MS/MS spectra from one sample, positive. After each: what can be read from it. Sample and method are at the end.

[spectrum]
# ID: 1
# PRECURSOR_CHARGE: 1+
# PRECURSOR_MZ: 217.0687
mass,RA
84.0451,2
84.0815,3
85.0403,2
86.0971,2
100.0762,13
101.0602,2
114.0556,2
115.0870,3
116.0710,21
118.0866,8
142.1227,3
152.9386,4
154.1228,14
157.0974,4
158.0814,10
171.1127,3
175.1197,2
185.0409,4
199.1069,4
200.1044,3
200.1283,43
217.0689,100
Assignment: Tentative composition C7H14NaO6+. The call may need more than this one scan. It comes off at 20 s.

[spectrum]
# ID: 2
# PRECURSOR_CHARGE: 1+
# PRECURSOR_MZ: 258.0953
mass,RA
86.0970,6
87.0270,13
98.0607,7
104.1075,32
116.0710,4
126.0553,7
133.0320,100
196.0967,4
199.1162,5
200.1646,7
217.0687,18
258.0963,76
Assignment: Low-mass fragments fit 104.1075 C5H14NO+, 98.0607 C5H8NO+, 86.0970 C5H12N+. It comes off at 21 s.

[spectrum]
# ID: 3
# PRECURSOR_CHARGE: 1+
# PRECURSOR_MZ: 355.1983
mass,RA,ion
86.0970,11,C5H12N+
99.0557,14,C4H7N2O+
116.0710,100,C5H10NO2+
132.1021,8,C6H14NO2+
151.0870,5,C8H11N2O+
168.1129,4,C8H14N3O+
196.1080,7,C9H14N3O2+
212.1397,9,C10H18N3O2+
224.1036,5,C10H14N3O3+
229.1549,16,C11H21N2O3+
239.1394,5,C12H19N2O3+
240.1342,4,C11H18N3O3+
310.1755,9,
338.1719,11,C16H24N3O5+ loss of NH3
355.1998,11,C16H27N4O5+ precursor
Assignment: Tentative composition C16H27N4O5+. It comes off at 21 s.

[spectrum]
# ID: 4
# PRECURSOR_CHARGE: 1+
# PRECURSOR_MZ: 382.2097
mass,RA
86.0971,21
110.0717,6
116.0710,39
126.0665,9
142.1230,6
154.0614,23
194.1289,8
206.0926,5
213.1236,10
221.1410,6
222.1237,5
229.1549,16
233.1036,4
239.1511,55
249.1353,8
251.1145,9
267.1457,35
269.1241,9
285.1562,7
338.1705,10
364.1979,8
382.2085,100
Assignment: Low-mass fragments fit 154.0614 C6H8N3O2+, 142.1230 C8H16NO+, 126.0665 C5H8N3O+, 116.0710 C5H10NO2+, 110.0717 C5H8N3+, 86.0971 C5H12N+. It comes off at 22 s.

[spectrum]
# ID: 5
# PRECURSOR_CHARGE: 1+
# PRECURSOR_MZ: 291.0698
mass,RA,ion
84.0814,11,C5H10N+
86.0970,6,
111.0445,5,C6H7O2+
116.0709,7,C5H10NO2+
132.0844,20,
159.0279,100,C5H4N4NaO+
291.0690,87,C10H12N4NaO5+ precursor
Assignment: Likely formula C10H12N4O5 ([M+Na]+, ion C10H12N4NaO5+). It comes off at 22 s.
Structure candidates for C10H12N4O5 [M+Na]+, most likely first: Inosine, O=c1nc[nH]c2c1ncn2C1OC(CO)C(O)C1O 38%; something else 62%

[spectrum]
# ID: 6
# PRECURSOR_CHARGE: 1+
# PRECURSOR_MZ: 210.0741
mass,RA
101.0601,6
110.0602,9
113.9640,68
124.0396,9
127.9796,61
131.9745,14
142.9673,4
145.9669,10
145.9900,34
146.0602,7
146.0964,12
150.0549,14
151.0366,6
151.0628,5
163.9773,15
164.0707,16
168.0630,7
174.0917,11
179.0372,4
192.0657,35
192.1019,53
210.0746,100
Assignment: Ion formula C8H13NNaO4+; adduct and structure open. This ion alone may not settle the call. It comes off at 22 s.

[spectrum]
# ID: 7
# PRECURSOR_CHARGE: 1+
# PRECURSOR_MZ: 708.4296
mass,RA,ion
116.0713,18,C5H10NO2+
169.1338,42,C9H17N2O+
171.1127,14,C8H15N2O2+
171.1493,6,C9H19N2O+
197.1285,42,C10H17N2O2+
199.1072,19,C7H13N5O2+•
199.1443,7,C10H19N2O2+
213.1234,100,C10H17N2O3+
236.1404,4,C12H18N3O2+
254.1536,4,
280.1648,17,C12H20N6O2+•
296.1974,23,C15H26N3O3+
298.1758,47,C12H22N6O3+•
300.1930,4,
312.1916,6,C15H26N3O4+
369.2494,10,
379.2342,10,
395.2661,9,
397.2442,50,
468.3185,13,
478.3014,20,C23H44NO9+
496.3132,66,C24H42N5O6+
Assignment: [M+H]+ of C34H57N7O9; probably CC(C)C(NC(=O)C(NC(=O)C1CCCN1C(=O)C(N)C(C)O)C(C)C)C(=O)NC(C(=O)N1CCCC1C(=O)N1CCCC1C(=O)O)C(C)C or a near isomer. Likely class: Polypeptides. It comes off at 24 s.
Structure candidates for C34H57N7O9 [M+H]+, most likely first: CC(C)C(NC(=O)C(NC(=O)C1CCCN1C(=O)C(N)C(C)O)C(C)C)C(=O)NC(C(=O)N1CCCC1C(=O)N1CCCC1C(=O)O)C(C)C 78%; something else 22%

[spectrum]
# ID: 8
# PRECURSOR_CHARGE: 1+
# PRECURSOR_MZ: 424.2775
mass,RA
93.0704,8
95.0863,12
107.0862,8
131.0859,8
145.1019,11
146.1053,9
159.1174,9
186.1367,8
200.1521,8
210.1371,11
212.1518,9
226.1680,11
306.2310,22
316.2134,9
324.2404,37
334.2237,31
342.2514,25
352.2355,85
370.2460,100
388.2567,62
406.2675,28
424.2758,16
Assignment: Tentative composition C24H39O6+. The selected precursor is its M+1 isotope peak. It comes off at 256 s.

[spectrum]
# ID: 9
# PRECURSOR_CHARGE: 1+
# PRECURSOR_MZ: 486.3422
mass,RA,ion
93.0709,4,C7H9+
221.1891,4,
225.1642,11,C17H21+
241.1954,4,C18H25+
243.1745,5,C17H23O+
279.1585,7,
335.2223,16,
351.2329,7,
369.2427,38,C24H33O3+
387.2529,53,C24H35O4+ loss of C2H13NO3
405.2648,41,C24H37O5+ loss of C2H11NO2
423.2723,11,
427.2470,6,
445.2562,100,
486.3440,20,C26H48NO7+ precursor
Assignment: Tentative composition C26H48NO7+. This scan alone may not settle the call. It comes off at 258 s.

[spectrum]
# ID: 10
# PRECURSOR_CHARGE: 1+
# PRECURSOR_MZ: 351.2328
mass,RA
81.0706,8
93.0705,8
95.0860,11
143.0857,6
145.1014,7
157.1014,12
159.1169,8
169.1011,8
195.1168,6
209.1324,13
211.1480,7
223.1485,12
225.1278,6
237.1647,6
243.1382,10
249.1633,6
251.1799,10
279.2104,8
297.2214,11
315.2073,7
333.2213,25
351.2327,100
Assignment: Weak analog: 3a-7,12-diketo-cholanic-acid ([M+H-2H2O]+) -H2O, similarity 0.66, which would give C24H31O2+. Ranked ion formulas (unconfirmed): C24H31O2+, score 0.84. Under C24H31O2+: fragment formulas: 333.2213 C24H29O+, 297.2214 C21H29O+, 251.1799 C19H23+, 243.1382 C16H19O2+, 237.1647 C18H21+, 225.1278 C16H17O+, 223.1485 C17H19+, 211.1480 C16H19+, 209.1324 C16H17+, 195.1168 C15H15+, 169.1011 C13H13+, 159.1169 C12H15+, 157.1014 C12H13+, 145.1014 C11H13+, 143.0857 C11H11+, 95.0860 C7H11+, 93.0705 C7H9+, 81.0706 C6H9+. It comes off at 258 s.

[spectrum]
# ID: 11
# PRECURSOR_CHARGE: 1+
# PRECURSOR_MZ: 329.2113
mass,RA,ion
81.0705,11,C6H9+
93.0704,10,C7H9+
95.0859,12,C7H11+
105.0702,8,C8H9+
107.0857,13,C8H11+
119.0858,9,C9H11+
135.1170,8,
147.1171,16,C11H15+
157.1013,11,C12H13+
159.1170,13,C12H15+
173.1327,9,C13H17+
201.0909,13,C13H13O2+
203.1071,11,C13H15O2+
229.1223,12,C15H17O2+
251.1789,10,
253.1958,16,C19H25+ loss of C2H4O3
254.2026,19,C19H26+•
275.2005,8,C18H27O2+ loss of C3H2O
283.2057,8,C20H27O+ loss of CH2O2
293.1894,9,
311.2000,84,
329.2111,100,C21H29O3+ precursor
Assignment: Ion formula C21H29O3+; adduct and structure open. Likely class: Steroids and steroid derivatives. It comes off at 259 s.
Structure candidates for C21H32O5 [M+H-2H2O]+, most likely first: Tetrahydrocortisone, CC12CCC(O)CC1CCC1C2C(=O)CC2(C)C1CCC2(O)C(=O)CO 30%; 3a,11b,21-Trihydroxy-20-oxo-5b-pregnan-18-al, CC12CCC(O)CC1CCC1C2C(O)CC2(C=O)C(C(=O)CO)CCC12 4%; something else 66%

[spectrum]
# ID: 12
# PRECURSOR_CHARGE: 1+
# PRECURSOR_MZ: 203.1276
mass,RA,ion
79.0548,7,C6H7+
81.0706,6,C6H9+
83.0861,16,C6H11+
93.0703,7,C7H9+
97.1017,79,C7H13+
107.0859,31,C8H11+ loss of C2H8O4
125.0963,100,C8H13O+ loss of C2H6O3
135.0806,19,C9H11O+ loss of CH8O3
139.0512,5,
153.0910,16,C9H13O2+ loss of CH6O2
157.1220,6,C9H17O2+ loss of CH2O2
171.1014,4,C9H15O3+ loss of CH4O
203.1277,33,C10H19O4+ precursor
Assignment: [M+H]+ of C10H18O4; best candidate, uncertain: COC(=O)CCCCCCCC(=O)O. It comes off at 267 s.
Structure candidates for C10H18O4 [M+H]+, most likely first: COC(=O)CCCCCCCC(=O)O 66%; Sebacic acid, O=C(O)CCCCCCCCC(=O)O 9%; something else 25%

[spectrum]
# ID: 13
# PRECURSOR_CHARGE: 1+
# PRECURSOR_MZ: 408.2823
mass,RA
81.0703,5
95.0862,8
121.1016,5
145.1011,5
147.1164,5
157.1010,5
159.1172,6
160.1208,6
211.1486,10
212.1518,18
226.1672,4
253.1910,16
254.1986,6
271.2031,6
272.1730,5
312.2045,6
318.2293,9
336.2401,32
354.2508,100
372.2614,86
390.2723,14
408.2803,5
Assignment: Tentative composition C24H39O5+. The selected precursor is its M+1 isotope peak. It comes off at 268 s.

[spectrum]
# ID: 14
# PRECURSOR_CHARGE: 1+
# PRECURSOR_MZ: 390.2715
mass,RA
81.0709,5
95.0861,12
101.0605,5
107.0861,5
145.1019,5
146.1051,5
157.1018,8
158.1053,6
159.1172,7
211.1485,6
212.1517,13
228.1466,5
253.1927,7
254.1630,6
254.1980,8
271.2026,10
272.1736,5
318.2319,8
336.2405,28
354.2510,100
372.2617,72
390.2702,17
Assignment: Ion formula C24H37O4+; adduct and structure open. The selected precursor is its M+1 isotope peak. It comes off at 272 s.

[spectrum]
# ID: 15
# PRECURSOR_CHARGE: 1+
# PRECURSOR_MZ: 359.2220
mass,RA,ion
81.0704,8,C6H9+
95.0860,15,C7H11+
105.0703,8,C8H9+
107.0859,10,C8H11+
145.1014,13,C11H13+
147.1170,9,C11H15+
157.1013,13,C12H13+
159.1167,13,C12H15+
169.1008,13,C13H13+
171.1172,13,C13H15+
185.1324,12,C14H17+
199.1482,16,C15H19+
261.1636,38,C20H21+ loss of C2H10O4
263.1792,10,C20H23+ loss of C2H8O4
279.1748,21,C20H23O+ loss of C2H8O3
281.1890,8,
299.2008,38,C20H27O2+ loss of C2H4O2
323.2001,22,
323.2368,9,
341.2102,15,
341.2472,54,
359.2210,100,C22H31O4+ precursor
Assignment: Tentative composition C22H31O4+. It comes off at 284 s.

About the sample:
Source: Mus musculus
MS platform: Q Exactive
Preparation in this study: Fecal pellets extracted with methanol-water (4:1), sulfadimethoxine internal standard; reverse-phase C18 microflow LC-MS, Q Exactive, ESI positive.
Time: day 19
Extract: methanol-water (4:1)
Treatment: iron-supplemented diet (0.6% Fe)
Method: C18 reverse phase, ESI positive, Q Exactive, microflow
Diet phase: returned to normal diet
Health: healthy
Material: feces
Dataset: 09182020 Mouse diet study microflow
MassIVE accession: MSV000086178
